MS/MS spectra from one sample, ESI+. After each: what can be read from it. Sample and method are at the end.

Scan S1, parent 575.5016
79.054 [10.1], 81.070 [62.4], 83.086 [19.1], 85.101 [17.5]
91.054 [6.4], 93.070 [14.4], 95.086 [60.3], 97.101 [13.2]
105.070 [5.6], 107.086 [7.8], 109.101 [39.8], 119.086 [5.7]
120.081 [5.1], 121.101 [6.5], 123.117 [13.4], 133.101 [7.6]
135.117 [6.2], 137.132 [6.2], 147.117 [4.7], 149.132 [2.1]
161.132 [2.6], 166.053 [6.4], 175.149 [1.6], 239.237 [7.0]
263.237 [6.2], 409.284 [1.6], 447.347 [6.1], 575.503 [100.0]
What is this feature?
Candidate ion formulas, none certain: C37H67O4+ (97% of fragment height). Assuming C37H67O4+: fragments: 447.347 C28H47O4+, 263.237 C18H31O+, 239.237 C16H31O+, 161.132 C12H17+, 147.117 C11H15+, 137.132 C10H17+, 135.117 C10H15+, 133.101 C10H13+, 123.117 C9H15+, 121.101 C9H13+, 119.086 C9H11+, 109.101 C8H13+, 107.086 C8H11+, 105.070 C8H9+, 97.101 C7H13+, 95.086 C7H11+, 93.070 C7H9+, 91.054 C7H7+, 85.101 C6H13+, 83.086 C6H11+, 81.070 C6H9+, 79.054 C6H7+. Elutes at 5.4 min.

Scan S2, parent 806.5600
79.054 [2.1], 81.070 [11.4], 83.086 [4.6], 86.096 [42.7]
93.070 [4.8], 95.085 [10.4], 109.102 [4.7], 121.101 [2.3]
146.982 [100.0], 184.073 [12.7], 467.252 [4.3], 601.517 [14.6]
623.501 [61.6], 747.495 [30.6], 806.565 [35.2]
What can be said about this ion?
Likely formula C44H82NO8P ([M+Na]+, ion C44H82NNaO8P+). Class: Glycerophospholipids. (p = 0.82). Elutes at 5.5 min.
Annotated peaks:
- 806.565 precursor
- 747.495 C41H73NaO8P+
- 467.252 C23H41NaO6P+
- 146.982 C2H5NaO4P+
- 109.102 C8H13+
- 95.085 C7H11+
- 93.070 C7H9+
- 86.096 C5H12N+
- 83.086 C6H11+
- 81.070 C6H9+

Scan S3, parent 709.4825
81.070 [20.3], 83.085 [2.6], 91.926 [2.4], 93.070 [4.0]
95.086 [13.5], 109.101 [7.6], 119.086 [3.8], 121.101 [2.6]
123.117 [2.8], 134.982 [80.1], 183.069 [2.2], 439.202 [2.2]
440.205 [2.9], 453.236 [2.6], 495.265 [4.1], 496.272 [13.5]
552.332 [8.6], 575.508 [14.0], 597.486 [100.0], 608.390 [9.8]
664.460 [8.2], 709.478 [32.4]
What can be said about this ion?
Composition C38H71NaO8P+; not identified further. A better scan would help confirm this. Elutes at 5.5 min.

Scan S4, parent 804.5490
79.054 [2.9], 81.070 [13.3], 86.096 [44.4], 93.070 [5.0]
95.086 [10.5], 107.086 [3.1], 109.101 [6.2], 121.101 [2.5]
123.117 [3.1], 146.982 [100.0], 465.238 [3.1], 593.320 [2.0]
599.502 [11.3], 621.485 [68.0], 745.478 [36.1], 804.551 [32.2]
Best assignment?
A weak lead: PC 36:4, C44H80NO8P, [M+Na]+. (p = 0.59). Elutes at 5.5 min.
Annotated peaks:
- 804.551 precursor
- 745.478 C41H71NaO8P+
- 146.982 C2H5NaO4P+
- 109.101 C8H13+
- 95.086 C7H11+
- 93.070 C7H9+
- 86.096 C5H12N+
- 81.070 C6H9+

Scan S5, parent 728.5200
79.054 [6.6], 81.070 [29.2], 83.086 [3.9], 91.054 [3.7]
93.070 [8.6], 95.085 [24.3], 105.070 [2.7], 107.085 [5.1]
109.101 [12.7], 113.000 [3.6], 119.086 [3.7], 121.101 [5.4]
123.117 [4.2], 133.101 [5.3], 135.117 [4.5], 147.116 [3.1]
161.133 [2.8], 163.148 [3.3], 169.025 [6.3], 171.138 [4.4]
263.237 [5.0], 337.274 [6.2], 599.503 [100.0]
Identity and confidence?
[M+NH4]+ of C40H71O8P; probably CCCCCC=CCC=CCCCCCCCC(=O)OCC(COP(=O)(O)OC)OC(=O)CCCCCCCC=CCC=CCCCCC or a near isomer. (p = 0.74). Elutes at 5.5 min.
Annotated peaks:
- 599.503 C39H67O4+
- 337.274 C21H37O3+
- 263.237 C18H31O+
- 171.138 C10H19O2+
- 169.025 C4H10O5P+
- 135.117 C10H15+
- 133.101 C10H13+
- 123.117 C9H15+
- 121.101 C9H13+
- 109.101 C8H13+
- 107.085 C8H11+
- 95.085 C7H11+
- 93.070 C7H9+
- 81.070 C6H9+
- 79.054 C6H7+
Candidates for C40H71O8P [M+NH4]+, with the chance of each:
- CCCCCC=CCC=CCCCCCCCC(=O)OCC(COP(=O)(O)OC)OC(=O)CCCCCCCC=CCC=CCCCCC, p=0.74
- CCC=CCC=CCC=CCCCCCCCCCC(=O)OC(COC(=O)CCCCCCCC=CCCCCCC)COP(=O)(O)OC, p=0.03
- something else, p=0.23

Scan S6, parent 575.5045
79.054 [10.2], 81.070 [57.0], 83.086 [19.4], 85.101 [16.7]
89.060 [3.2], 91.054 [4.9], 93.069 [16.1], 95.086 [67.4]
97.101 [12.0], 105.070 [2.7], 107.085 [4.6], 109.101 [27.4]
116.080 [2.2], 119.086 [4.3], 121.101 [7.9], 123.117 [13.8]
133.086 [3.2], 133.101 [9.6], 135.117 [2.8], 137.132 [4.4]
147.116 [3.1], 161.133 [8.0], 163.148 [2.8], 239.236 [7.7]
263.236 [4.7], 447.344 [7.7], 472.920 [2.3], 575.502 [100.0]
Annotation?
Likely formula C37H68O5 ([M+H-H2O]+, ion C37H67O4+). Class: Glycerolipids. A better scan would help confirm this. (p = 0.83). Elutes at 5.6 min.
Annotated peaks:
- 575.502 precursor
- 447.344 C28H47O4+
- 263.236 C18H31O+
- 239.236 C16H31O+
- 163.148 C12H19+
- 161.133 C12H17+
- 147.116 C11H15+
- 137.132 C10H17+
- 135.117 C10H15+
- 133.101 C10H13+
- 123.117 C9H15+
- 121.101 C9H13+
- 119.086 C9H11+
- 109.101 C8H13+
- 107.085 C8H11+
- 97.101 C7H13+
- 95.086 C7H11+
- 93.069 C7H9+
- 91.054 C7H7+
- 85.101 C6H13+
- 83.086 C6H11+
- 81.070 C6H9+
- 79.054 C6H7+

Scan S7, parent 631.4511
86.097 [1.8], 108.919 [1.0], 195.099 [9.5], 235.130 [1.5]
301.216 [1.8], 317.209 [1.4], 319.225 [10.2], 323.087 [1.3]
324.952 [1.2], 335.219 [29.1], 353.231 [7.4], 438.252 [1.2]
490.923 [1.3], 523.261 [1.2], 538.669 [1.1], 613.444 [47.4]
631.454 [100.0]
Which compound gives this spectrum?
Likely formula C36H64O7 ([M+Na]+, ion C36H64NaO7+). (p = 0.89). Elutes at 5.6 min.
Annotated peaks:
- 631.454 precursor
- 613.444 C36H62NaO6+
- 335.219 C18H32NaO4+
- 195.099 C9H16NaO3+

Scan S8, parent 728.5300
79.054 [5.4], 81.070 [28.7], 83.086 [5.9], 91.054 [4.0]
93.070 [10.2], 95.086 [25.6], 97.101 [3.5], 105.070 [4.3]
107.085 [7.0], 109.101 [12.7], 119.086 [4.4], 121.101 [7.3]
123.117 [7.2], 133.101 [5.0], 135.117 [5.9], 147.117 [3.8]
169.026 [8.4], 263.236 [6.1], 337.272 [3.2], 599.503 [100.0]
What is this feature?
Low-mass fragments fit 135.117 C10H15+, 133.101 C10H13+, 123.117 C9H15+, 121.101 C9H13+, 109.101 C8H13+, 107.085 C8H11+, 95.086 C7H11+, 93.070 C7H9+, 83.086 C6H11+, 81.070 C6H9+, 79.054 C6H7+. Candidate ion formulas, none certain: C40H74NO10+ (95% of fragment height). Elutes at 5.6 min.

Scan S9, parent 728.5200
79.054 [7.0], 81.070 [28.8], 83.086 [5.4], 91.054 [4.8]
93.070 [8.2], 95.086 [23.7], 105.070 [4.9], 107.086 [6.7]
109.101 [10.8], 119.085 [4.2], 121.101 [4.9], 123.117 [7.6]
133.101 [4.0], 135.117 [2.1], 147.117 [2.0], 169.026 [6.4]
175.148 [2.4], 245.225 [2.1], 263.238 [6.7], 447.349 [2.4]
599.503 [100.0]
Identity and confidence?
Tentative composition C40H75NO8P+. (p = 0.85). Elutes at 5.6 min.
Annotated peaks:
- 599.503 C39H67O4+
- 263.238 C18H31O+
- 169.026 C4H10O5P+
- 123.117 C9H15+
- 121.101 C9H13+
- 119.085 C9H11+
- 109.101 C8H13+
- 107.086 C8H11+
- 105.070 C8H9+
- 95.086 C7H11+
- 93.070 C7H9+
- 91.054 C7H7+
- 83.086 C6H11+
- 81.070 C6H9+
- 79.054 C6H7+

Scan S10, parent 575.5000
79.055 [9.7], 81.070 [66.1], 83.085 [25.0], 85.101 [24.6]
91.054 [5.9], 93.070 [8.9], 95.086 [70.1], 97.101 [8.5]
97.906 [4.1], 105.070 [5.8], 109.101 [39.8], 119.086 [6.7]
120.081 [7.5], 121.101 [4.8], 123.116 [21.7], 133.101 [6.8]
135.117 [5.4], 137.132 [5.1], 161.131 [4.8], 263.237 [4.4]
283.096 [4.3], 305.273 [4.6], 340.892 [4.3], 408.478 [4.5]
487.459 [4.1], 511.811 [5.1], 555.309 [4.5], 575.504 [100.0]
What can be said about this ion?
Low-mass fragments fit 137.132 C10H17+, 135.117 C10H15+, 133.101 C10H13+, 123.116 C9H15+, 121.101 C9H13+, 120.081 C8H10N+, 119.086 C9H11+, 109.101 C8H13+, 105.070 C8H9+, 97.101 C7H13+, 95.086 C7H11+, 93.070 C7H9+, 91.054 C7H7+, 85.101 C6H13+, 83.085 C6H11+, 81.070 C6H9+, 79.055 C6H7+. Candidate ion formulas, none certain: C32H67N2O6+ (97% of fragment height); C37H67O4+ (90% of fragment height). Elutes at 5.6 min.

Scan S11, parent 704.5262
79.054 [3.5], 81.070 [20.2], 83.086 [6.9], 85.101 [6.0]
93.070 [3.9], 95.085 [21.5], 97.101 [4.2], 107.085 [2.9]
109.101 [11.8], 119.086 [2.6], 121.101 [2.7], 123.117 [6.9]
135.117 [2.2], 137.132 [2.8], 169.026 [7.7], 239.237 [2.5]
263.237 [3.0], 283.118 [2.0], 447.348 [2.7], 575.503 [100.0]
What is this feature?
[M+NH4]+ of C38H71O8P; a weak lead is CCCCCC=CCC=CCCCCCCCC(=O)OC(COC(=O)CCCCCCCCCCCCCCC)COP(=O)(O)OC or something close to it. (p = 0.55). Elutes at 5.6 min.
Annotated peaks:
- 575.503 C37H67O4+
- 169.026 C4H10O5P+
- 123.117 C9H15+
- 109.101 C8H13+
- 97.101 C7H13+
- 95.085 C7H11+
- 85.101 C6H13+
- 83.086 C6H11+
- 81.070 C6H9+
Candidates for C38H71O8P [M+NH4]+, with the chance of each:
- CCCCCC=CCC=CCCCCCCCC(=O)OC(COC(=O)CCCCCCCCCCCCCCC)COP(=O)(O)OC, p=0.55
- CCCCCC=CCC=CCCCCCCCC(=O)OCC(COP(=O)(O)OC)OC(=O)CCCCCCCCCCCCCCC (in silico), p=0.04
- CCCCCC=CCCCCCCCC(=O)OCC(COP(=O)(O)OC)OC(=O)CCCCCCCC=CCCCCCCCCC, p=0.03
- something else, p=0.38

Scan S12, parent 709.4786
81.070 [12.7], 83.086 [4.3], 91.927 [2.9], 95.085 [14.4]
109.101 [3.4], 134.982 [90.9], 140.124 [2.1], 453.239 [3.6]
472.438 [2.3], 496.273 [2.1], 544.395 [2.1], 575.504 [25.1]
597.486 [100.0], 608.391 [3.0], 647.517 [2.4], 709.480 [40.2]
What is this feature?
Likely formula C38H71O8P ([M+Na]+, ion C38H71NaO8P+). (p = 0.98). Elutes at 5.7 min.
Annotated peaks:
- 709.480 precursor
- 134.982 CH5NaO4P+
- 95.085 C7H11+
- 83.086 C6H11+
- 81.070 C6H9+
Candidates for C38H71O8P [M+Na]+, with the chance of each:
- CCCCCC=CCC=CCCCCCCCC(=O)OC(COC(=O)CCCCCCCCCCCCCCC)COP(=O)(O)OC, p=0.30
- CCCCCC=CCC=CCCCCCCCC(=O)OCC(COP(=O)(O)OC)OC(=O)CCCCCCCCCCCCCCC (in silico), p=0.05
- CCCCCCC=CCC=CCCCCCCCC(=O)OC(COC(=O)CCCCCCCCCCCCCC)COP(=O)(O)OC, p=0.04
- CCCCCC=CCC=CCCCCCCCCCC(=O)OC(COC(=O)CCCCCCCCCCCCC)COP(=O)(O)OC, p=0.03
- something else, p=0.58

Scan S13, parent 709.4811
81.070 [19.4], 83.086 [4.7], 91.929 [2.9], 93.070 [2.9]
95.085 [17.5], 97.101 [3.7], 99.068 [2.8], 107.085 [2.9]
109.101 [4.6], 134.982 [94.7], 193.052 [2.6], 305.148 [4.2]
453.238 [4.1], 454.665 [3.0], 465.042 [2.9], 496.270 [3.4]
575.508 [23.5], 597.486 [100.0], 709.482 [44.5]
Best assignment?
Likely formula C38H71O8P ([M+Na]+, ion C38H71NaO8P+). (p = 0.98). Elutes at 5.7 min.
Annotated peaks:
- 709.482 precursor
- 453.238 C22H39NaO6P+
- 134.982 CH5NaO4P+
- 109.101 C8H13+
- 95.085 C7H11+
- 83.086 C6H11+
- 81.070 C6H9+
Candidates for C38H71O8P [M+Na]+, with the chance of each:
- CCCCCC=CCC=CCCCCCCCC(=O)OC(COC(=O)CCCCCCCCCCCCCCC)COP(=O)(O)OC, p=0.30
- CCCCCC=CCC=CCCCCCCCC(=O)OCC(COP(=O)(O)OC)OC(=O)CCCCCCCCCCCCCCC (in silico), p=0.05
- CCCCCCC=CCC=CCCCCCCCC(=O)OC(COC(=O)CCCCCCCCCCCCCC)COP(=O)(O)OC, p=0.04
- CCCCCC=CCC=CCCCCCCCCCC(=O)OC(COC(=O)CCCCCCCCCCCCC)COP(=O)(O)OC, p=0.03
- something else, p=0.58

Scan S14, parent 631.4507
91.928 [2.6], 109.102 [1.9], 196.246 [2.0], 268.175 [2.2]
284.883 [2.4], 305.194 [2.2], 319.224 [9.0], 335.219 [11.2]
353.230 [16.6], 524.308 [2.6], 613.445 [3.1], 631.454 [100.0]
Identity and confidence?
Tentative composition C36H64NaO7+. (p = 0.73). Elutes at 5.7 min.
Annotated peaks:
- 631.454 precursor
- 613.445 C36H62NaO6+
- 319.224 C18H32NaO3+
- 305.194 C15H29O6+
- 109.102 C8H13+

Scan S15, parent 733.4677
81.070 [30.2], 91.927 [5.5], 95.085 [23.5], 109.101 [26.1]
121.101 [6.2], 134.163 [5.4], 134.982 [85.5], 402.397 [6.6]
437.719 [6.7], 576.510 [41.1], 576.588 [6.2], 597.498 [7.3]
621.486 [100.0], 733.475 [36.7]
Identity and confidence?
Low-mass fragments fit 121.101 C9H13+, 109.101 C8H13+, 95.085 C7H11+, 81.070 C6H9+. Elutes at 5.7 min.

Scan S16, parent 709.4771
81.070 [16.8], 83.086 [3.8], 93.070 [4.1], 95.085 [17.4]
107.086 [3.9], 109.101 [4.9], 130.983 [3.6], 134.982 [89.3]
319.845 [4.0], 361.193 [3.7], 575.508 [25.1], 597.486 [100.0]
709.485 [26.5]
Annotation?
Likely formula C38H71O8P ([M+Na]+, ion C38H71NaO8P+). Class: Glycerophospholipids. (p = 0.99). Elutes at 5.7 min.
Annotated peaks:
- 709.485 precursor
- 575.508 C37H67O4+
- 134.982 CH5NaO4P+
- 109.101 C8H13+
- 95.085 C7H11+
- 93.070 C7H9+
- 81.070 C6H9+
Candidates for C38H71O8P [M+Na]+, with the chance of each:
- CCCCCC=CCC=CCCCCCCCC(=O)OC(COC(=O)CCCCCCCCCCCCCCC)COP(=O)(O)OC, p=0.30
- CCCCCC=CCC=CCCCCCCCC(=O)OCC(COP(=O)(O)OC)OC(=O)CCCCCCCCCCCCCCC (in silico), p=0.05
- CCCCCCC=CCC=CCCCCCCCC(=O)OC(COC(=O)CCCCCCCCCCCCCC)COP(=O)(O)OC, p=0.04
- CCCCCC=CCC=CCCCCCCCCCC(=O)OC(COC(=O)CCCCCCCCCCCCC)COP(=O)(O)OC, p=0.03
- something else, p=0.58

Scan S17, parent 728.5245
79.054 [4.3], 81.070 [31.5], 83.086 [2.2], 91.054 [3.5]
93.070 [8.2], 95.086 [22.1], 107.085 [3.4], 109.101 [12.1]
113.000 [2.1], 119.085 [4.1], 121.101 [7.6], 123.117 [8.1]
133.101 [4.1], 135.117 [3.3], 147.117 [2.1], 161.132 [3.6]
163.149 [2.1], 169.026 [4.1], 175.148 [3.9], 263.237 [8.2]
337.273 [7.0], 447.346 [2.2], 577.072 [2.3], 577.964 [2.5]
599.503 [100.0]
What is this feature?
[M+NH4]+ of C40H71O8P; probably CCCCCC=CCC=CCCCCCCCC(=O)OCC(COP(=O)(O)OC)OC(=O)CCCCCCCC=CCC=CCCCCC or a near isomer. Class: Glycerophospholipids. (p = 0.74). Elutes at 5.7 min.
Annotated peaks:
- 599.503 C39H67O4+
- 337.273 C21H37O3+
- 263.237 C18H31O+
- 169.026 C4H10O5P+
- 133.101 C10H13+
- 123.117 C9H15+
- 121.101 C9H13+
- 119.085 C9H11+
- 109.101 C8H13+
- 95.086 C7H11+
- 93.070 C7H9+
- 81.070 C6H9+
- 79.054 C6H7+
Candidates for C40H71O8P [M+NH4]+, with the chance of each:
- CCCCCC=CCC=CCCCCCCCC(=O)OCC(COP(=O)(O)OC)OC(=O)CCCCCCCC=CCC=CCCCCC, p=0.74
- CCC=CCC=CCC=CCCCCCCCCCC(=O)OC(COC(=O)CCCCCCCC=CCCCCCC)COP(=O)(O)OC, p=0.03
- something else, p=0.23

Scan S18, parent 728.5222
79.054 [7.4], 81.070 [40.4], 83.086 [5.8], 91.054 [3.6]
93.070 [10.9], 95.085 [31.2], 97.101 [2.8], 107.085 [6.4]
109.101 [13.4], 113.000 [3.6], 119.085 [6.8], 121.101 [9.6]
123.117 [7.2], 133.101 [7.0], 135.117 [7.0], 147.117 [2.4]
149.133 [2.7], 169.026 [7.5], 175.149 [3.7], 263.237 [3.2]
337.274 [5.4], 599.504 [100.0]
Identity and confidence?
[M+NH4]+ of C40H71O8P; probably CCCCCC=CCC=CCCCCCCCC(=O)OCC(COP(=O)(O)OC)OC(=O)CCCCCCCC=CCC=CCCCCC or a near isomer. Class: Glycerophospholipids. (p = 0.74). Elutes at 5.7 min.
Annotated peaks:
- 599.504 C39H67O4+
- 337.274 C21H37O3+
- 169.026 C4H10O5P+
- 135.117 C10H15+
- 133.101 C10H13+
- 123.117 C9H15+
- 121.101 C9H13+
- 119.085 C9H11+
- 109.101 C8H13+
- 107.085 C8H11+
- 95.085 C7H11+
- 93.070 C7H9+
- 83.086 C6H11+
- 81.070 C6H9+
- 79.054 C6H7+
Candidates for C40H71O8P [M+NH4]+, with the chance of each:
- CCCCCC=CCC=CCCCCCCCC(=O)OCC(COP(=O)(O)OC)OC(=O)CCCCCCCC=CCC=CCCCCC, p=0.74
- CCC=CCC=CCC=CCCCCCCCCCC(=O)OC(COC(=O)CCCCCCCC=CCCCCCC)COP(=O)(O)OC, p=0.03
- something else, p=0.23

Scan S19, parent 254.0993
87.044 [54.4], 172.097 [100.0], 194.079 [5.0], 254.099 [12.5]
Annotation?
Tentatively 2-[acetyl(2-acetyloxyethyl)amino]ethyl acetate, CC(=O)OCCN(CCOC(C)=O)C(C)=O (C10H17NO5, [M+Na]+). Class: Carboxylic acids and derivatives. (p = 0.65). Elutes at 5.8 min.
Annotated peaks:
- 254.099 precursor
- 194.079 C8H13NNaO3+
- 172.097 C8H14NO3+
- 87.044 C4H7O2+
Candidates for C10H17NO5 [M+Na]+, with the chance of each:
- 2-[acetyl(2-acetyloxyethyl)amino]ethyl acetate, CC(=O)OCCN(CCOC(C)=O)C(C)=O, p=0.65
- something else, p=0.35

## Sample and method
Organism or sample type: Zea mays, Bacillus subtilis
Acquired on: Q-Exactive
Preparation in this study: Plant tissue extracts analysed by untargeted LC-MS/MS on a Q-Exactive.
Time: time point T1
Material: seed
Project: Corn Time Laps II
